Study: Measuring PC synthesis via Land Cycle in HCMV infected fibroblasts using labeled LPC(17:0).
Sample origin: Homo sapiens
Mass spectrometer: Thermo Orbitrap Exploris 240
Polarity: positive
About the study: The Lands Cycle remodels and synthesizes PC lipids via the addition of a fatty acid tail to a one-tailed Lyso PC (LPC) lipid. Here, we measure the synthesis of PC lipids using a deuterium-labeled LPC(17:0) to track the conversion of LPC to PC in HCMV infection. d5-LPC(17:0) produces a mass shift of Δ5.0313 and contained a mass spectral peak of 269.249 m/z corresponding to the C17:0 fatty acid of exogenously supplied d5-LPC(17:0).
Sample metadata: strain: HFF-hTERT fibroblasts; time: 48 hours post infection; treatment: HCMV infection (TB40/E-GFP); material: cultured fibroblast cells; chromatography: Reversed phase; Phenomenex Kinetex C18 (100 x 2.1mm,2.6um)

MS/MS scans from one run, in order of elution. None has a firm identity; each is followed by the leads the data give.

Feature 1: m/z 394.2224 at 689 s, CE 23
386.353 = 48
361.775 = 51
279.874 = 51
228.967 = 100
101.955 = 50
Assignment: Ion formula probably C21H32NO6+. This scan alone may not settle the call.

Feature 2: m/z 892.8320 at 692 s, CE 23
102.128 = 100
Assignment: Ion formula probably C56H110NO6+. This scan alone may not settle the call. Estimated probability 0.79.

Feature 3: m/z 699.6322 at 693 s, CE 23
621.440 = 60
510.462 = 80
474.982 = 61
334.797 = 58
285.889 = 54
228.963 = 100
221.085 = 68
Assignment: The ion is C42H84NO6+. The selected precursor is its M+1 isotope peak.

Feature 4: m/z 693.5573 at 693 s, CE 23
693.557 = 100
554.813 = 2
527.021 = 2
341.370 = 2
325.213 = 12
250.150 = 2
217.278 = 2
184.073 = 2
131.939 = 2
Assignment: Ion formula probably C47H74NaO2+. This scan alone may not settle the call.

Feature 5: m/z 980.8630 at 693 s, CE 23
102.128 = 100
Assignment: Ion formula probably C63H114NO6+. Estimated probability 0.68.

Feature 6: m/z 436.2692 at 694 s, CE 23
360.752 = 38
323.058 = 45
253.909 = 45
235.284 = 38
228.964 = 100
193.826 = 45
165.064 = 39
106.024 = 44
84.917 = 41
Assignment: Ion formula probably C24H38NO6+. May be an in-source fragment. Much of the strong signal is not assigned to this ion.

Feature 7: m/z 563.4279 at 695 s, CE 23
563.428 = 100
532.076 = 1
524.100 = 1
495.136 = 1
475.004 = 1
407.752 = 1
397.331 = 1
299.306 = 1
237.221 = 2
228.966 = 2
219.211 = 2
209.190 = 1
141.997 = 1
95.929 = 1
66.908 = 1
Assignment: Ion formula probably C32H60NaO6+. This ion alone may not settle the call.

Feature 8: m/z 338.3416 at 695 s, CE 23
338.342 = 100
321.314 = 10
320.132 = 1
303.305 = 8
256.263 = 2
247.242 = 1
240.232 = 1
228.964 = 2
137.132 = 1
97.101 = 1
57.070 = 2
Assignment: Tentatively the lipid FA 22:1 amide (C22H43NO, [M+H]+). Estimated probability 0.68.
Peak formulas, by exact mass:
- 338.342: precursor
- 321.314: C22H41O+ loss of NH3
- 303.305: C22H39+ loss of H2O + NH3
- 256.263: C16H34NO+ loss of C6H10
- 240.232: C15H30NO+ loss of C7H14
- 137.132: C10H17+
- 97.101: C7H13+
- 57.070: C4H9+

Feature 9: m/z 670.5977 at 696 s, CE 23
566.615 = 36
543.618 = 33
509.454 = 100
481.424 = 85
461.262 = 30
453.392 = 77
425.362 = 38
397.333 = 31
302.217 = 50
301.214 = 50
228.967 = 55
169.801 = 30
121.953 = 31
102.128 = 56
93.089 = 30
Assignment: The ion is C40H80NO6+.

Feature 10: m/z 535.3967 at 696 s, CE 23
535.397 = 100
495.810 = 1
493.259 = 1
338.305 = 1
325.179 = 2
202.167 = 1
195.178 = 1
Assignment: Ion formula probably C30H56NaO6+. This ion alone may not settle the call.

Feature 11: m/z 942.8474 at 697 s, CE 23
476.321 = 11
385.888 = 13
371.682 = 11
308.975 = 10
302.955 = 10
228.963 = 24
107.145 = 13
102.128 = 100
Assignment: Ion formula probably C60H112NO6+. Estimated probability 0.78.

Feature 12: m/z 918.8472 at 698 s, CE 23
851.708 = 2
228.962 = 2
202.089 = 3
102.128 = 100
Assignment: Ion formula probably C58H112NO6+. Likely class: Glycerolipids. Estimated probability 0.86.

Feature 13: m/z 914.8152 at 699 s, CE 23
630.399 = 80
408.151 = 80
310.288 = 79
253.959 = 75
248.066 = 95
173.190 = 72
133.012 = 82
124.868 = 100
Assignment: Ion formula probably C58H108NO6+. This scan alone may not settle the call.

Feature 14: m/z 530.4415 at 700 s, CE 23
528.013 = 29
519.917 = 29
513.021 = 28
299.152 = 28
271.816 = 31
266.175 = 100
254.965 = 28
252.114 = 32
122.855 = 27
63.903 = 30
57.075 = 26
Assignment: Ion formula probably C30H60NO6+. This scan alone may not settle the call. Much of the strong signal is not assigned to this ion.

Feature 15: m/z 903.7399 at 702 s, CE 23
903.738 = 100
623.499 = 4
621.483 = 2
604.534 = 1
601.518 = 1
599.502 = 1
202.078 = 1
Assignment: Likely formula C57H100O6 ([M+Na]+, ion C57H100NaO6+). Likely class: Glycerolipids. Estimated probability 0.83.
Peak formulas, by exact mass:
- 903.738: precursor
- 623.499: C39H68NaO4+
- 202.078: C16H10+•

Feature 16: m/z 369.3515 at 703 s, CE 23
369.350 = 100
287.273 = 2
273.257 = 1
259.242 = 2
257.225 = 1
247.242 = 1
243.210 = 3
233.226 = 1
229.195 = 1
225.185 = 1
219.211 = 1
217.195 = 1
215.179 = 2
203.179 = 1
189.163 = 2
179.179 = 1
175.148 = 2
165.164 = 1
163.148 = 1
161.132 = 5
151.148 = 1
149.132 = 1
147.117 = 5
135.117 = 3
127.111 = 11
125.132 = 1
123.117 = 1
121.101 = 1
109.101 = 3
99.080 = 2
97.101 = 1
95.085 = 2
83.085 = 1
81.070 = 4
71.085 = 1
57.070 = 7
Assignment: The ion is C27H45+. Estimated probability 1.00.
Peak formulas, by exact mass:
- 369.350: precursor
- 287.273: C21H35+ loss of C6H10
- 273.257: C20H33+ loss of C7H12
- 259.242: C19H31+
- 257.225: C19H29+
- 247.242: C18H31+
- 243.210: C18H27+
- 233.226: C17H29+
- 229.195: C17H25+
- 219.211: C16H27+
- 217.195: C16H25+
- 215.179: C16H23+
- 203.179: C15H23+
- 189.163: C14H21+
- 179.179: C13H23+
- 175.148: C13H19+
- 165.164: C12H21+
- 163.148: C12H19+
- 161.132: C12H17+
- 151.148: C11H19+
- 149.132: C11H17+
- 147.117: C11H15+
- 135.117: C10H15+
- 125.132: C9H17+
- 123.117: C9H15+
- 121.101: C9H13+
- 109.101: C8H13+
- 97.101: C7H13+
- 95.085: C7H11+
- 83.085: C6H11+
- 81.070: C6H9+
- 71.085: C5H11+
- 57.070: C4H9+
